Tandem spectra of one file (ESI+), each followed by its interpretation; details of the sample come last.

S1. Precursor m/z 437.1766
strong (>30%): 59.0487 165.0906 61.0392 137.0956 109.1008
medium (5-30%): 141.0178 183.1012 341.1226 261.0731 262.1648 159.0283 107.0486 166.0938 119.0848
Fragments: 165.0906 C10H13O2+, 137.0956 C9H13O+, 59.0487 C3H7O+. Tentative composition C17H29N2O11+. Energy setting: 20.

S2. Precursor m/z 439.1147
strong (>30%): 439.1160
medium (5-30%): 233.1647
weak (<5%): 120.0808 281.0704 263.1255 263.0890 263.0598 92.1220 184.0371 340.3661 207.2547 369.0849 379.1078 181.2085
Tentative composition C22H19N2O8+. Another ion of the same compound would help confirm this. Energy setting: 20.

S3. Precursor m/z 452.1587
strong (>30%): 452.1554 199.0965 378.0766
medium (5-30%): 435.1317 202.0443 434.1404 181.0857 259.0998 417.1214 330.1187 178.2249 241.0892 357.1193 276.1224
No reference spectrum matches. No formula scored well. Losses from the precursor: NH3 to 435.1317, H2O + NH3 to 417.1214. Energy setting: 20.

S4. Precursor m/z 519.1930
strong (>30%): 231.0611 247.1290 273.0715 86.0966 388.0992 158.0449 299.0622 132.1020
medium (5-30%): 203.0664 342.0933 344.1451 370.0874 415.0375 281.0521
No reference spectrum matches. No formula scored well. By mass alone: 158.0449 C6H8NO4+, 132.1020 C6H14NO2+, 86.0966 C5H12N+. Possible markers: 86.0966 (leucine or isoleucine immonium). Energy setting: 20.

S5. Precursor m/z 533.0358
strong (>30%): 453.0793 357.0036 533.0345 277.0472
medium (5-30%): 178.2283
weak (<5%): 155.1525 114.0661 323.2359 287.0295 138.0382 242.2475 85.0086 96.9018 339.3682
Tentative composition C21H18NaO13S+. Energy setting: 20.
Chance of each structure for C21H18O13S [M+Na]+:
Daidzein 7-glucuronide-4'-sulfate, O=C(O)C1OC(Oc2ccc3c(=O)c(-c4ccc(OS(=O)(=O)O)cc4)coc3c2)C(O)C(O)C1O: 0.07
Daidzein 4'-glucuronide-7-sulfate, O=C(O)C1OC(Oc2ccc(-c3coc4cc(OS(=O)(=O)O)ccc4c3=O)cc2)C(O)C(O)C1O: 0.06
not listed: 0.87

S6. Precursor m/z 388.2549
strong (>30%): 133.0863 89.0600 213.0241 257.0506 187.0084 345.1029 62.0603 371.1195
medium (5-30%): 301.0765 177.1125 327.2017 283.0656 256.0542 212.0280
Tentative composition C16H38NO9+. Energy setting: 25.

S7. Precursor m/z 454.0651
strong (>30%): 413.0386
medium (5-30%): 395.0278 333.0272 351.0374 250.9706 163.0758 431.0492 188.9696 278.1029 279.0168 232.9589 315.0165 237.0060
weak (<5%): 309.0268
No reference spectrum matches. Tentative formulas, best first: C17H17N3O10P+ (score 0.24, explains 88%). Energy setting: 25.

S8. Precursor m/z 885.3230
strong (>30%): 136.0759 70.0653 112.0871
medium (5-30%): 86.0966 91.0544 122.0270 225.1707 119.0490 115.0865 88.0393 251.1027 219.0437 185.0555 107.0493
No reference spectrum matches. No formula scored well. By mass alone: 136.0759 C8H10NO+, 112.0871 C5H10N3+, 70.0653 C4H8N+. Possible markers: 136.0759 (tyrosine immonium), 70.0653 (proline immonium). Energy setting: 60.

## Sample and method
Source given for the study: Homo sapiens
Project: Recurrent unidentified spectra of human urine (consensus spectra)
